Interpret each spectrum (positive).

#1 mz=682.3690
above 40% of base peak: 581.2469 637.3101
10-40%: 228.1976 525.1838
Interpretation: Losses from the precursor: C2H7N to 637.3101. Formula candidates: C31H56NO15+ (75% of fragment height). It comes off at 27.9 min.

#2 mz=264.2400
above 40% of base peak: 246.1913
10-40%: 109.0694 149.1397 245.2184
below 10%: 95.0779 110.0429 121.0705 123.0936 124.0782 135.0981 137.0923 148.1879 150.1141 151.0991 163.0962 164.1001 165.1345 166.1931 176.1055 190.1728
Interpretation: Unassigned. It comes off at 28.0 min.

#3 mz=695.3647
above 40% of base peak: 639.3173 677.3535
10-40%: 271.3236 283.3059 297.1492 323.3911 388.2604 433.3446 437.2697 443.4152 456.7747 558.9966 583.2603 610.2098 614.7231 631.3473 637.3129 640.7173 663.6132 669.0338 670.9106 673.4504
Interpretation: Losses from the precursor: H2O to 677.3535, CH2O2 + H2O to 631.3473. Formula candidates: C31H55N2O15+ (42% of fragment height). It comes off at 28.1 min.

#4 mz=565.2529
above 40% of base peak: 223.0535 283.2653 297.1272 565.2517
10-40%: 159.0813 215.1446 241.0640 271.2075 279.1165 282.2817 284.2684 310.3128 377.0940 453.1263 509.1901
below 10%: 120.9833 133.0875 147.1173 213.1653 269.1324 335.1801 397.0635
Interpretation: Losses from the precursor: C4H8 to 509.1901. Small ions: 133.0875 C6H13O3+. It comes off at 28.1 min.

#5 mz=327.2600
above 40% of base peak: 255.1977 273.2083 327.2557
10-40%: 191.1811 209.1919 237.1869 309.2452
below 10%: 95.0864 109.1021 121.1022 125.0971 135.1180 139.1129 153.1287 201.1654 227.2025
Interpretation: Small ions: 121.1022 C9H13+, 109.1021 C8H13+, 95.0864 C7H11+. It comes off at 28.2 min.

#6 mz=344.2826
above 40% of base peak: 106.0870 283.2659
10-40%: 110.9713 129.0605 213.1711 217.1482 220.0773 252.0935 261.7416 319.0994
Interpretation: Ion formula probably C19H38NO4+. It comes off at 28.3 min.

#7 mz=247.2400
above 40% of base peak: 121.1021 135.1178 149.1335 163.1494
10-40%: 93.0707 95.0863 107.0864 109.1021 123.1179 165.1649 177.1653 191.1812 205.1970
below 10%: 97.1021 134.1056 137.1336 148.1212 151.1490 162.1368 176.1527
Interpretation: Small ions: 97.1021 C7H13+. It comes off at 28.3 min.

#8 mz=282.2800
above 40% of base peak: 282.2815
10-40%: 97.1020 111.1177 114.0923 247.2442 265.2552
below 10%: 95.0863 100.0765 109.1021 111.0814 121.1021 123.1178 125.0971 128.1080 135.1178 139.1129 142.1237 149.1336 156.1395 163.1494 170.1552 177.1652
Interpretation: A weak lead: FA 18:1 amide, C18H35NO, [M+H]+. It comes off at 28.4 min.
Peak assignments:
95.0863 C7H11+ (loss of C11H25NO)
97.1020 C7H13+ (loss of C11H23NO)
100.0765 C5H10NO+ (loss of C13H26)
109.1021 C8H13+ (loss of C10H23NO)
111.0814 C7H11O+ (loss of C11H25N)
111.1177 C8H15+ (loss of C10H21NO)
114.0923 C6H12NO+ (loss of C12H24)
121.1021 C9H13+ (loss of C9H23NO)
123.1178 C9H15+ (loss of C9H21NO)
125.0971 C8H13O+ (loss of C10H23N)
128.1080 C7H14NO+ (loss of C11H22)
135.1178 C10H15+ (loss of C8H21NO)
139.1129 C9H15O+ (loss of C9H21N)
142.1237 C8H16NO+ (loss of C10H20)
149.1336 C11H17+ (loss of C7H19NO)
156.1395 C9H18NO+ (loss of C9H18)
170.1552 C10H20NO+ (loss of C8H16)
247.2442 C18H31+ (loss of H2O + NH3)
265.2552 C18H33O+ (loss of NH3)
282.2815 C18H36NO+ precursor

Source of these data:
Source: Mus musculus
Mass spectrometer: LTQ Orbitrap Velos
Preparation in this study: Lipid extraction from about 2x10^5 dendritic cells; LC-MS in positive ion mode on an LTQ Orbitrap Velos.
Time: 12 h
Method: lipidomics, positive mode, LTQ Orbitrap Velos
Treatment: mock inoculum
Material: dendritic cells
Dataset: Mouse dendritic cell lipidome response to wild-type West Nile virus (WNV-NY)
Keywords: omics, proteomics, West Nile virus
